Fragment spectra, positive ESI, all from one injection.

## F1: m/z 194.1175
strong (>30%): 194.1173 [precursor] 135.0438 [C8H7O2+ (C3H9N lost)]
medium (5-30%): 58.0655 [C3H8N+]
weak (<5%): 107.0492 [C7H7O+ (C4H9NO lost)] 136.0474
[M]+ of C11H16NO2; best candidate, uncertain: (4-carboxyphenyl)methyl-trimethylazanium, C[N+](C)(C)Cc1ccc(C(=O)O)cc1. It comes off at 2.7 min.
Ranked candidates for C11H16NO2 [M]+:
(4-carboxyphenyl)methyl-trimethylazanium, C[N+](C)(C)Cc1ccc(C(=O)O)cc1 (0.58)
(3-carboxyphenyl)methyl-trimethylazanium, C[N+](C)(C)Cc1cccc(C(=O)O)c1 (0.06)
none of these (0.36)

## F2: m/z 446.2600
strong (>30%): 104.1069 [C5H14NO+] 86.0964 [C5H12N+] 387.1175
medium (5-30%): 70.0654 [C4H8N+] 146.9817 263.1248
weak (<5%): 388.1225 72.0809 [C4H10N+] 110.0710 [C5H8N3+] 84.0808 [C5H10N+] 129.1019 [C6H13N2O+] 325.8769 102.0913 184.0735 196.2040 223.1057 103.0383 112.0744
Likely formula C19H35N5O7 ([M+H]+, ion C19H36N5O7+). Likely class: Polypeptides. A better scan would help confirm this. It comes off at 2.7 min.

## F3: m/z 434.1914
strong (>30%): 104.1068 [C5H14NO+] 375.1172 [C14H25NaO8P+ (C3H9N lost)]
medium (5-30%): 86.0964 [C5H12N+] 70.0652 [C4H8N+] 146.9812 [C2H5NaO4P+] 120.0809 [C8H10N+] 434.1919 [precursor] 84.0808 [C5H10N+] 251.1248 [C12H20NaO4+]
weak (<5%): 129.1020 235.1076 110.0711 376.1212 184.0734 74.0604 142.9939 136.0761 320.0528 141.1014 229.1424
Tentatively the lipid LPC 9:1;O (C17H34NO8P, [M+Na]+). It comes off at 2.7 min.

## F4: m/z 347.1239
strong (>30%): 347.1229 [precursor] 136.0616 287.1022 [C15H15N2O4+ (C2H4O2 lost)]
medium (5-30%): 301.1169 [C16H17N2O4+ (CH2O2 lost)] 166.0499 [C8H8NO3+] 226.0862 [C14H12NO2+] 182.0814 [C9H12NO3+] 241.0967 [C14H13N2O2+] 268.0948 [C13H16O6+•] 269.0918 [C15H13N2O3+ (C2H6O3 lost)] 164.0713 [C9H10NO2+] 138.0544 [C7H8NO2+] 84.0808 [C5H10N+] 283.1057 [C13H17NO6+•] 80.9482 203.8891 86.0962 [C5H12N+] 169.8064 257.7383 259.1053
Ion formula probably C17H19N2O6+. It comes off at 2.7 min.
Ranked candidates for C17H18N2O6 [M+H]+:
O=Cc1cc(CCC(=O)O)c(Cc2[nH]c(C=O)cc2CCC(=O)O)[nH]1 (0.14)
none of these (0.86)

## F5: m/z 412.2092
strong (>30%): 104.1068 [C5H14NO+] 184.0731 [C5H15NO4P+]
medium (5-30%): 86.0964 [C5H12N+] 412.2097 [precursor] 124.9997 [C2H6O4P+] 394.1978 [C17H33NO7P+ (H2O lost)] 60.0812 [C3H10N+]
weak (<5%): 109.1010 [C8H13+] 104.0527 229.1430 136.0613 105.1102 185.0755 70.0653
Tentatively the lipid LPC 9:1;O (C17H34NO8P, [M+H]+). It comes off at 2.7 min.

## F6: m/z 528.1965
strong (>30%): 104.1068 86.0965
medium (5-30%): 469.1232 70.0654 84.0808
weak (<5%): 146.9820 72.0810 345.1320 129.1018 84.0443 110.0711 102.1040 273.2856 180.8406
Precursor loses C3H9N to 469.1232. Fragments with one fitting formula: 104.1068 C5H14NO+, 86.0965 C5H12N+, 84.0808 C5H10N+, 70.0654 C4H8N+. Commonly read as 104.1068 (choline), 86.0965 (leucine or isoleucine immonium), 70.0654 (proline immonium), though other structures fit. Formula candidates: C26H30N3O9+ (score 0.26, explains 86%). It comes off at 2.8 min.

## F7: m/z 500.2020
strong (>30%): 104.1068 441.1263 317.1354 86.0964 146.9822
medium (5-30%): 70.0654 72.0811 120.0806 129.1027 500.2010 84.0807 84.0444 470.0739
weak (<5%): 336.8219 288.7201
Fragments with one fitting formula: 129.1027 C6H13N2O+, 120.0806 C8H10N+, 104.1068 C5H14NO+, 86.0964 C5H12N+, 84.0807 C5H10N+, 84.0444 C4H6NO+, 72.0811 C4H10N+, 70.0654 C4H8N+. Commonly read as 104.1068 (choline), 86.0964 (leucine or isoleucine immonium), 70.0654 (proline immonium), though other structures fit. It comes off at 2.8 min.

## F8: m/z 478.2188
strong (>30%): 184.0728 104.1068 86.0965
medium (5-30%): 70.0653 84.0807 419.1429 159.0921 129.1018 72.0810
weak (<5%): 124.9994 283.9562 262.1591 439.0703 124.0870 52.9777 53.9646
Fragments with one fitting formula: 159.0921 C10H11N2+, 129.1018 C6H13N2O+, 104.1068 C5H14NO+, 86.0965 C5H12N+, 84.0807 C5H10N+, 72.0810 C4H10N+, 70.0653 C4H8N+. Commonly read as 104.1068 (choline), 70.0653 (proline immonium), though other structures fit. It comes off at 2.8 min.

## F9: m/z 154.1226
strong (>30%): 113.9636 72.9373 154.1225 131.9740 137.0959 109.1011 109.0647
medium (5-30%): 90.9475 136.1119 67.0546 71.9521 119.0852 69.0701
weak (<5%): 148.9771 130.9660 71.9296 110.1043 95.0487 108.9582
Composition C9H16NO+; not identified further. Much of the strong signal is not assigned to this ion. It comes off at 2.8 min.

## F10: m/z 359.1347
strong (>30%): 243.0876 [C12H11N4O2+] 117.0544 [C5H9O3+] 359.1353 [precursor]
medium (5-30%): 285.0962 71.0494 [C4H7O+] 99.0438 [C5H7O2+] 59.0494 [C3H7O+] 73.0287 [C3H5O2+] 70.0655 [C4H8N+] 198.1329 249.2623 65.8969
weak (<5%): 50.9619
[M+H]+ of C17H18N4O5; a weak lead is CC(=O)C(O)C(O)Cn1c2nc(=O)[nH]c(=O)c-2nc2cc(C)c(C)cc21 or something close to it. It comes off at 2.9 min.
Ranked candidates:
CC(=O)C(O)C(O)Cn1c2nc(=O)[nH]c(=O)c-2nc2cc(C)c(C)cc21 as [M+H]+ (0.16)
Cc1cc2nc3c(=O)[nH]c(=O)nc-3n(CC3OCC(O)C3O)c2cc1C as [M+H]+ (0.15)
Riboflavin, Cc1cc2nc3c(=O)[nH]c(=O)nc-3n(CC(O)C(O)C(O)CO)c2cc1C as [M+H-H2O]+ (0.05)
Cc1cc2nc3c(=O)[nH]c(=O)nc-3n(CC(O)C3COCO3)c2cc1C as [M+H]+ (0.04)
none of these (0.60)

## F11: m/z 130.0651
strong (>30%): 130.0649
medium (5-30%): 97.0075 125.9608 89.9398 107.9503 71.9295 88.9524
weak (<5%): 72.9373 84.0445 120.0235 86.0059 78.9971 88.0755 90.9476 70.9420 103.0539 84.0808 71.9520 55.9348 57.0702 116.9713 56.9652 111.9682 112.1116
Ion formula probably C9H8N+. This spectrum alone may not be enough to confirm it. It comes off at 2.9 min.

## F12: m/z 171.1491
strong (>30%): 171.1489 [precursor] 89.0708 [C3H9N2O+ (C6H10 lost)] 72.0446 [C3H6NO+ (C6H13N lost)] 148.9768
medium (5-30%): 130.9664 83.0855 [C6H11+ (C3H8N2O lost)] 86.0964 [C5H12N+ (C4H7NO lost)] 89.9397
weak (<5%): 97.0076 125.9610 107.9502 143.1184 [C7H15N2O+ (C2H4 lost)] 72.0808 55.0545 75.0554
[M+H]+ of C9H18N2O; best candidate, uncertain: 3-Cyclohexyl-1,1-dimethylurea, CN(C)C(=O)NC1CCCCC1. It comes off at 2.9 min.
Ranked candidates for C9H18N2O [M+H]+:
3-Cyclohexyl-1,1-dimethylurea, CN(C)C(=O)NC1CCCCC1 (0.59)
none of these (0.41)

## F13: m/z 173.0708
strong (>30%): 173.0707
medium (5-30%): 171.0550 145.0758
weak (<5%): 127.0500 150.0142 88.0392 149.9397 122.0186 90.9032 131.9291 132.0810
Ion formula probably C10H9N2O+. It comes off at 3.0 min.

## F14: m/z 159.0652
strong (>30%): 57.0339 [C3H5O+] 159.0652 [precursor]
medium (5-30%): 130.0649 117.0544 [C5H9O3+ (C2H2O lost)] 55.9349 128.9506 125.0026 61.0287 [C2H5O2+ (C5H6O2 lost)] 146.9612 97.0075 106.9917 113.9635 135.9451
weak (<5%): 72.9374 90.9474 153.9557 117.9593 99.0439 107.9503 125.9610 131.0686
Ion formula probably C7H11O4+. It comes off at 3.0 min.
Ranked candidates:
Glyceryl diacetate, CC(=O)OCC(CO)OC(C)=O as [M+H-H2O]+ (0.15)
(3-acetyloxy-2-hydroxypropyl) acetate, CC(=O)OCC(O)COC(C)=O as [M+H-H2O]+ (0.06)
[(E)-3-acetyloxyprop-2-enyl] acetate, CC(=O)OC=CCOC(C)=O as [M+H]+ (0.06)
2-acetyloxyprop-1-enyl acetate, CC(=O)OC=C(C)OC(C)=O as [M+H]+ (0.06)
none of these (0.67)

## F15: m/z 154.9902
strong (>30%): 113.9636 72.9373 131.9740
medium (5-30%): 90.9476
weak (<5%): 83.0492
Reads as inorganic or metal-containing ion. It comes off at 3.0 min.

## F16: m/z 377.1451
strong (>30%): 257.1031 [C13H13N4O2+ (piece *Cn1c2nc(=O)[nH]c(=O)c-2nc2cc(C)c(C)cc21)] 360.1186 [C17H18N3O6+ (NH3 lost)]
medium (5-30%): 244.0951 [C12H12N4O2+•] 229.0970 [C13H13N2O2+] 377.1498 260.0790 282.0870 [C15H12N3O3+ (C2H9NO3 lost)] 214.0968 [C12H12N3O+] 239.0819 [C14H11N2O2+] 300.0966 [C15H14N3O4+ (C2H7NO2 lost)] 317.1124 [C16H17N2O5+ (CH4N2O lost)] 186.1023 [C11H12N3+]
weak (<5%): 86.0959 [C5H12N+] 70.0654 240.0839
Likely Riboflavin, Cc1cc2nc3c(=O)[nH]c(=O)nc-3n(CC(O)C(O)C(O)CO)c2cc1C (C17H20N4O6, [M+H]+). It comes off at 3.0 min.
Ranked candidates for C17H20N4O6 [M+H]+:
Riboflavin, Cc1cc2nc3c(=O)[nH]c(=O)nc-3n(CC(O)C(O)C(O)CO)c2cc1C (0.81)
none of these (0.19)

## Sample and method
Organism or sample type: Mus musculus
Acquired on: Q Exactive
Preparation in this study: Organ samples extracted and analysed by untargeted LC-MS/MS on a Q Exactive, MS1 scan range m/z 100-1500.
Sex: female
Study: ABX 3D Mouse Plates 22-28
